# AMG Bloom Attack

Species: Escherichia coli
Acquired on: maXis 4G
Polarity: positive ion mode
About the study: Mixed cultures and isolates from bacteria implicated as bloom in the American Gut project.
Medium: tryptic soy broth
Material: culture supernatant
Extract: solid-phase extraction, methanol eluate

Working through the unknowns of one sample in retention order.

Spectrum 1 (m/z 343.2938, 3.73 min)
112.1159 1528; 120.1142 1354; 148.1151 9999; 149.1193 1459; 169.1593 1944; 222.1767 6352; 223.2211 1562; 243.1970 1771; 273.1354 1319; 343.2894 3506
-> Low-mass fragments fit 120.1142 C4H14N3O+. No confident formula. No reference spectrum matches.

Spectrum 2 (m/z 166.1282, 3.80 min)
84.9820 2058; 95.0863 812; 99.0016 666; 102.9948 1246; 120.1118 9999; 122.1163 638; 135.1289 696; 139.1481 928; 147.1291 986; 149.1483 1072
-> Low-mass fragments fit 120.1118 C4H14N3O+. No confident formula. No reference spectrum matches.

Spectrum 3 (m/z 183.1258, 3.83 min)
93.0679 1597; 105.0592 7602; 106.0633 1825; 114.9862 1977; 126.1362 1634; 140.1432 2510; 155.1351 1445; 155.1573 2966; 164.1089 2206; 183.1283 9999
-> No confident formula. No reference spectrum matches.

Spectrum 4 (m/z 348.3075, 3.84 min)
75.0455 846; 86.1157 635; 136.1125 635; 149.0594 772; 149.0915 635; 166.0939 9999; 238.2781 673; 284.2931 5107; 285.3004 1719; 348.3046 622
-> Neutral losses: CH2O2 + H2O to 284.2931. Low-mass fragments fit 136.1125 C9H14N+, 75.0455 C3H7O2+. No confident formula. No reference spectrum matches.

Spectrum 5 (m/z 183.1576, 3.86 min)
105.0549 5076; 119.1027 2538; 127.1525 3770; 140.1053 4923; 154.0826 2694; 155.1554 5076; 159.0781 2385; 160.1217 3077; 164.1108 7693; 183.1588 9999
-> No confident formula. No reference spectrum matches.

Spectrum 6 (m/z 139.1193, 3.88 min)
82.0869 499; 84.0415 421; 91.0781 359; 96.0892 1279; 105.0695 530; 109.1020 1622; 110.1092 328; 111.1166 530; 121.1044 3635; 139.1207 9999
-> No confident formula. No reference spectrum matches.

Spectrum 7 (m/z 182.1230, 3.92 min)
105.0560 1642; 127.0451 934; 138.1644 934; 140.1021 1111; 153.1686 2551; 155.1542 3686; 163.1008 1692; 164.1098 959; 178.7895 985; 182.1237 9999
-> No confident formula. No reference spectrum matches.

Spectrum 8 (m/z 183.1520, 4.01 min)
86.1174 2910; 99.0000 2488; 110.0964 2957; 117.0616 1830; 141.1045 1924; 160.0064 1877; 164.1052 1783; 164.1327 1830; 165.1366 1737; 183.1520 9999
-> Neutral losses: C3H6 to 141.1045. No confident formula. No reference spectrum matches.

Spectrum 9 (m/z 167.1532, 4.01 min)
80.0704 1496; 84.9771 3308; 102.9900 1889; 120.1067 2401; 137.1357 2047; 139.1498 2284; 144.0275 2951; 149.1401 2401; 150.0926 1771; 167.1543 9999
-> No confident formula. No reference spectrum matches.

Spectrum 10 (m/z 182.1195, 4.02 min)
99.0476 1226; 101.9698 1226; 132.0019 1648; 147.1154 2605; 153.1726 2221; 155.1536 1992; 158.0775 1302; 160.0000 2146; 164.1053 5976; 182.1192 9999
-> No confident formula. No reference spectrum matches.

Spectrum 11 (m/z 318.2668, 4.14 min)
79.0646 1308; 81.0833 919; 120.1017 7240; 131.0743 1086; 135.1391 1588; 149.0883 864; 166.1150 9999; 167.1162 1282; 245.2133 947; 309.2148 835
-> Low-mass fragments fit 120.1017 C5H14NO2+. No confident formula. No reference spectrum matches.

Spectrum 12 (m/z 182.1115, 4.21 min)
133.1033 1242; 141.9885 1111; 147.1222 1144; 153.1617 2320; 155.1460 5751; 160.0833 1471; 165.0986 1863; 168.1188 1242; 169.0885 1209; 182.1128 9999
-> No confident formula. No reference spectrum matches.

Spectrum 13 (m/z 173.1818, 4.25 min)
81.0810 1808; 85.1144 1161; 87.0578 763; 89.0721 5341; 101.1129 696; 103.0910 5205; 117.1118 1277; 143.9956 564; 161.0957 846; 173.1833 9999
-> No confident formula. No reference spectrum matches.

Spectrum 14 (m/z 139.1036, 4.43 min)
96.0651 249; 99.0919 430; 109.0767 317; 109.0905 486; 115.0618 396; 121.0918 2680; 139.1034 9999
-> Neutral losses: H2O to 121.0918. No confident formula. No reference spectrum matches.

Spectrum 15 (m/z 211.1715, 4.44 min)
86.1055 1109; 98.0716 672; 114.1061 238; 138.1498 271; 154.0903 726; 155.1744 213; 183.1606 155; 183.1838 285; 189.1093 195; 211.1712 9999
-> No confident formula. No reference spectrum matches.

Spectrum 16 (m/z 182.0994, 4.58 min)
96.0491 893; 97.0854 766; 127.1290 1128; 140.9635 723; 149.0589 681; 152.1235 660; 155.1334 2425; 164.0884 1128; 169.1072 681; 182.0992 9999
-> Neutral losses: H2O to 164.0884. No confident formula. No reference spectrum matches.

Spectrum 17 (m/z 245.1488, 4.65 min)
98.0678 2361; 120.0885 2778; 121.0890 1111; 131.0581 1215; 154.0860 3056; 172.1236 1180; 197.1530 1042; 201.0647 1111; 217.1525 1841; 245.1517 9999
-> Neutral losses: CO to 217.1525, C3H9NO2 to 154.0860. No confident formula. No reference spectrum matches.

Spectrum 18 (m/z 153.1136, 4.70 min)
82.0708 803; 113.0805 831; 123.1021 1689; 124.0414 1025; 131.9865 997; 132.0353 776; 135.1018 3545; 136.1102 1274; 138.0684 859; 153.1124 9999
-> Neutral losses: H2O to 135.1018, CH2O to 123.1021. Low-mass fragments fit 113.0805 C4H9N4+. No confident formula. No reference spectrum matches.

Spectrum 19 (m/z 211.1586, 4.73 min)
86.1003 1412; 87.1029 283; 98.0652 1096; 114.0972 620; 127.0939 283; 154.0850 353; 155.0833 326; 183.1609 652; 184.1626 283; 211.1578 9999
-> No confident formula. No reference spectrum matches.

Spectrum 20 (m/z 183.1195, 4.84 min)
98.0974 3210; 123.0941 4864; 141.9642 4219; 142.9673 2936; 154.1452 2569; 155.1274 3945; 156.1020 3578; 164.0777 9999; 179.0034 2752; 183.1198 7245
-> No confident formula. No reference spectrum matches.

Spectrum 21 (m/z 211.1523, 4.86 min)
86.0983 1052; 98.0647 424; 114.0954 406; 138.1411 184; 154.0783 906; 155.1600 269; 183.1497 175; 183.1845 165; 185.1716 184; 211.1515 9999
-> No confident formula. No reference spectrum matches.

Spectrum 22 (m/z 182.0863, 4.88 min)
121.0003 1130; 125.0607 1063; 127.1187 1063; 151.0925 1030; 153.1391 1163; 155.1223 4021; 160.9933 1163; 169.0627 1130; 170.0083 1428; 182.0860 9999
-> No confident formula. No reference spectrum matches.

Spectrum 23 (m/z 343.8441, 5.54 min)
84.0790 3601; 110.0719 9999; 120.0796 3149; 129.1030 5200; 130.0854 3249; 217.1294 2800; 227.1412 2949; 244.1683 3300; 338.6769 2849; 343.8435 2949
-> Low-mass fragments fit 84.0790 C5H10N+. Often a marker: 84.0790 (lysine or pipecolate immonium); isomers are possible. No confident formula. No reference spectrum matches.

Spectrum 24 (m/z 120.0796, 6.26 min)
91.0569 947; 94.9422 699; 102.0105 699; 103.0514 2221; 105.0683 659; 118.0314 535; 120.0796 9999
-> Ion formula probably C8H10N+. Possibly formed in the source.

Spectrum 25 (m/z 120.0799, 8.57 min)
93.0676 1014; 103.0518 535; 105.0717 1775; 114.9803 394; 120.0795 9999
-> Ion formula probably C8H10N+.
